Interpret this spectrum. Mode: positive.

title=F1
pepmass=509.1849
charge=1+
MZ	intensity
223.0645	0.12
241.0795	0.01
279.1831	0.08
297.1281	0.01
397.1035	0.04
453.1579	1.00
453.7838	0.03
Ranked ion formulas (unconfirmed): C26H29N4O5S+ 0.11. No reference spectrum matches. Observed at 12.3 min.

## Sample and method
Acquired on: LTQ Velos ETD
Study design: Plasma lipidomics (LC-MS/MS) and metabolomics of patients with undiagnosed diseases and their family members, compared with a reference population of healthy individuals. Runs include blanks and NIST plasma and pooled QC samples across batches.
Method: LC-MS/MS lipidomics, positive mode
Run type: pooled QC
Title: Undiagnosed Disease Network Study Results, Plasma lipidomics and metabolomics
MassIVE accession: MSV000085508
